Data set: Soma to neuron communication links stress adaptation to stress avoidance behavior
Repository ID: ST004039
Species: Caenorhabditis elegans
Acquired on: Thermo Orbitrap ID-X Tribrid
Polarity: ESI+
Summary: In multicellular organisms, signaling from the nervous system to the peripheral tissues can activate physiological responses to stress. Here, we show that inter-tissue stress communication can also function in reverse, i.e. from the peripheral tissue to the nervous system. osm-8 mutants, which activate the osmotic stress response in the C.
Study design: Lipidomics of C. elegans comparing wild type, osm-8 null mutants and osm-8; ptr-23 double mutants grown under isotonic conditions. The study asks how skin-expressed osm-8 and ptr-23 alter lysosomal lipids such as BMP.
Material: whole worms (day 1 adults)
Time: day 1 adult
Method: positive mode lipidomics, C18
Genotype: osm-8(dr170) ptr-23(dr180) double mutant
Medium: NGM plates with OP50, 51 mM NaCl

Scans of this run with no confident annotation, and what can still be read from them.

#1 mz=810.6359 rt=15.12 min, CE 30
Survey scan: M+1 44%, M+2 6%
strong (>30%): 184.073 [C5H15NO4P+]
medium (5-30%): 146.982
weak (<5%): 627.534 [C41H71O4+] 86.097
ID: Best ion formula, uncertain: C47H89NO7P+.

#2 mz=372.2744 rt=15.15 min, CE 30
strong (>30%): 88.112 [C5H14N+]
medium (5-30%): 111.045 [C6H7O2+] 66.107 55.872
ID: Best ion formula, uncertain: C20H38NO5+. The spectrum may be mixed.

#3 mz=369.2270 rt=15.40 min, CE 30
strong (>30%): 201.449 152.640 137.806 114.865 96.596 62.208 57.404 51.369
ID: Best ion formula, uncertain: C20H33O6+. This ion alone may not settle the call. Much of the strong signal is not assigned to this ion. The spectrum may be mixed.

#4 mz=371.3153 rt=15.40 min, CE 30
strong (>30%): 129.055 [C6H9O3+] 111.044 [C6H7O2+] 88.112 84.865 59.060
ID: Best ion formula, uncertain: C22H43O4+. The call may need more than this one scan. The spectrum may be mixed.
Structure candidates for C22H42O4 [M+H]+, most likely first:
  23% Dioctyl adipate, CCCCCCCCOC(=O)CCCCC(=O)OCCCCCCCC
  17% Di(2-ethylhexyl) adipate, CCCCC(CC)COC(=O)CCCCC(=O)OCC(CC)CCCC
  60% other

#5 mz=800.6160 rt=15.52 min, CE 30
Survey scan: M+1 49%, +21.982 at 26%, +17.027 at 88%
strong (>30%): 184.073 [C5H15NO4P+]
weak (<5%): 631.572 88.112
ID: Likely formula C45H86NO8P ([M+H]+, ion C45H87NO8P+). Class: Glycerophospholipids.

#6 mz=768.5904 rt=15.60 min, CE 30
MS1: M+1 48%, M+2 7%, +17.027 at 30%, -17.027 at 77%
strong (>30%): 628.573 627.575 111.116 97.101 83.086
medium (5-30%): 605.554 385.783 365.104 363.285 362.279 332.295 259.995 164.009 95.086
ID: The ion is C44H83NO7P+.

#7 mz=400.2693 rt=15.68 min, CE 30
strong (>30%): 213.179 118.992 102.128 [C6H16N+] 88.112 [C5H14N+]
ID: Best ion formula, uncertain: C21H38NO6+. The spectrum may be mixed.

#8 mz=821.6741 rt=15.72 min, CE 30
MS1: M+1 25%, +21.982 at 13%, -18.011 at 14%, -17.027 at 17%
strong (>30%): 184.073 [C5H15NO4P+]
medium (5-30%): 146.982
weak (<5%): 247.513 94.548
ID: Tentatively the lipid PC 37:0 (C45H90NO8P, [M+NH4]+).

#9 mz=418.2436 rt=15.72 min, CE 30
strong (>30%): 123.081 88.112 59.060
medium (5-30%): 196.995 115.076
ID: Fragments with one fitting formula: 123.081 C8H11O+, 88.112 C5H14N+, 59.060 C2H7N2+. Formula: undetermined. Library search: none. The spectrum may be mixed.

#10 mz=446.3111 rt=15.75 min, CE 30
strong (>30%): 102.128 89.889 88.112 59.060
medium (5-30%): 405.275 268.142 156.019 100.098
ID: Fragments with one fitting formula: 88.112 C5H14N+, 59.060 C2H7N2+. Formula: undetermined. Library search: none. The spectrum may be mixed.

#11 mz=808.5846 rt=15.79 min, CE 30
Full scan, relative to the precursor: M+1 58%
strong (>30%): 667.567 383.351 [C24H47O3+]
medium (5-30%): 668.572 328.265 184.073 [C5H15NO4P+] 159.117 [C12H15+] 133.102 [C10H13+] 131.085 [C10H11+] 119.085 [C9H11+] 117.070 [C9H9+] 109.101 [C8H13+] 105.070 [C8H9+] 95.086 [C7H11+] 91.054 [C7H7+]
ID: The ion is C46H83NO8P+. Class: Glycerophospholipids.

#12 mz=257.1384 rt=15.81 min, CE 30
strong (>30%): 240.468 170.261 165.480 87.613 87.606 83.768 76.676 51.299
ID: Best ion formula, uncertain: C13H21O5+. This ion alone may not settle the call. Much of the strong signal is not assigned to this ion. The spectrum may be mixed.

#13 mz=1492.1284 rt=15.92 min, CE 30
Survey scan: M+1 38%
strong (>30%): 605.552 184.073 [C5H15NO4P+]
medium (5-30%): 420.621 185.077
ID: Tentatively the lipid PE 36:1 (C41H80NO8P, [2M+H]+). This ion alone may not settle the call.

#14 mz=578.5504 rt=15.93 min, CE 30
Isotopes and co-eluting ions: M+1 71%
strong (>30%): 222.221 [C15H28N+]
medium (5-30%): 369.097 210.222 [C14H28N+] 185.739 104.473 91.787
ID: Likely the lipid Cer 37:2;O2 (C37H71NO3, [M+H]+).

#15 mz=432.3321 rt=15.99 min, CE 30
strong (>30%): 88.112
medium (5-30%): 278.004 159.065 [C7H11O4+] 132.886 74.097 59.060
ID: Best ion formula, uncertain: C23H46NO6+. The call may need more than this one scan. The spectrum may be mixed.

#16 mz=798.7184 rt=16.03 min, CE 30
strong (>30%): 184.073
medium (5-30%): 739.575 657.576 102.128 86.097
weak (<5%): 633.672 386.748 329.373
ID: Fragments with one fitting formula: 102.128 C6H16N+, 86.097 C5H12N+. Formula: undetermined. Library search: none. The spectrum may be mixed.

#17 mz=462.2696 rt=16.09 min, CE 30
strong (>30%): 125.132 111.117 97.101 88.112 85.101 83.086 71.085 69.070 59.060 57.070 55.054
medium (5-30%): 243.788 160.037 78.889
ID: Fragments with one fitting formula: 125.132 C9H17+, 111.117 C8H15+, 97.101 C7H13+, 88.112 C5H14N+, 85.101 C6H13+, 83.086 C6H11+, 71.085 C5H11+, 69.070 C5H9+, 59.060 C2H7N2+, 57.070 C4H9+, 55.054 C4H7+. Formula: undetermined. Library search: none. The spectrum may be mixed.

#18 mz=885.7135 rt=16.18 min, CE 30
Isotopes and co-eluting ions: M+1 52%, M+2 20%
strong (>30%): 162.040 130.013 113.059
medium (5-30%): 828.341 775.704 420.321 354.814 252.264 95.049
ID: Fragments with one fitting formula: 113.059 C6H9O2+, 95.049 C6H7O+. Formula: undetermined. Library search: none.

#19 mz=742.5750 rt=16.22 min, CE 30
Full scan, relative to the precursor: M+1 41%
strong (>30%): 706.581 351.289 [C22H39O3+] 340.321 [C21H42NO2+] 337.274 [C21H37O3+]
medium (5-30%): 705.574 406.308 [C21H45NO4P+] 341.324 339.289 [C21H39O3+] 308.332 [C21H42N+] 166.159 [C11H20N+] 123.117 [C9H15+] 95.085 [C7H11+] 84.081 [C5H10N+] 81.070 [C6H9+]
ID: Best ion formula, uncertain: C42H81NO7P+.

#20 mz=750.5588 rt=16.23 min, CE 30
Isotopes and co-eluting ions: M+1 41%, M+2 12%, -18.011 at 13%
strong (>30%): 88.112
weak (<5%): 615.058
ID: Fragments with one fitting formula: 88.112 C5H14N+. Tentative formulas, best first: C47H77NO4P+ (70% of fragment height). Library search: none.

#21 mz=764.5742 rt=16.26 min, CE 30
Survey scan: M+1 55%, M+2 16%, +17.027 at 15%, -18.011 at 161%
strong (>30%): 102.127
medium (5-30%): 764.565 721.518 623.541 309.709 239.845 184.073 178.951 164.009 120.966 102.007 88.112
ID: Fragments with one fitting formula: 102.127 C6H16N+, 88.112 C5H14N+. Formula: undetermined. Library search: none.

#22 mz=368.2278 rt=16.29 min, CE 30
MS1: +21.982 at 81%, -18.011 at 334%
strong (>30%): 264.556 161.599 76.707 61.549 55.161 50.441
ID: Best ion formula, uncertain: C16H34NO8+. This ion alone may not settle the call. Much of the strong signal is not assigned to this ion.

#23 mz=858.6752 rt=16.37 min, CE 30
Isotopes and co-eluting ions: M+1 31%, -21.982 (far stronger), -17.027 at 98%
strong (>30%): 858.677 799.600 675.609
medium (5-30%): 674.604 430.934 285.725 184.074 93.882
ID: The ion is C46H95N2NaO8P+. The selected precursor is its M+1 isotope peak.

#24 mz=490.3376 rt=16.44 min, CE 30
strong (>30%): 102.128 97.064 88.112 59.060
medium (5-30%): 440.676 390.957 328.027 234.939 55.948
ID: Fragments with one fitting formula: 102.128 C6H16N+, 97.064 C6H9O+, 88.112 C5H14N+, 59.060 C2H7N2+. Formula: undetermined. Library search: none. The spectrum may be mixed.

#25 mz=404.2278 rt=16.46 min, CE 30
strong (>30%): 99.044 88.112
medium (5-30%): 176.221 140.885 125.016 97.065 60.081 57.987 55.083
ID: Fragments with one fitting formula: 99.044 C5H7O2+, 88.112 C5H14N+, 60.081 C3H10N+. Formula: undetermined. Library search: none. The spectrum may be mixed.

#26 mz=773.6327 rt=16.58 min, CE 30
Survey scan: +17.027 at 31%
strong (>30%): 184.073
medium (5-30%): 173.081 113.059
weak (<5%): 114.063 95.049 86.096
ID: Fragments with one fitting formula: 173.081 C8H13O4+, 113.059 C6H9O2+. Formula: undetermined. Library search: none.

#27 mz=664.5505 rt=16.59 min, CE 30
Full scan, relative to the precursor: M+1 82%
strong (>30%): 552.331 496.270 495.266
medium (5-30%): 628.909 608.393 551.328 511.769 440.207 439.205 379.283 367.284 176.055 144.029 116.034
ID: Fragments with one fitting formula: 144.029 C5H6NO4+, 116.034 C4H6NO3+. Formula: undetermined. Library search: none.

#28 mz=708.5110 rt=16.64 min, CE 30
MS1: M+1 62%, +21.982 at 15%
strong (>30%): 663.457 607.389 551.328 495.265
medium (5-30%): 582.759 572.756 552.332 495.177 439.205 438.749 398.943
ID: Tentative formulas, best first: C44H71NO4P+ (51% of fragment height). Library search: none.

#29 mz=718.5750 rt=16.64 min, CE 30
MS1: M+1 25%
strong (>30%): 577.554 [C38H73O3+] 381.277 [C19H42O5P+] 228.609 100.568 85.101 [C6H13+]
ID: Best ion formula, uncertain: C40H81NO7P+. Class: Glycerophospholipids.
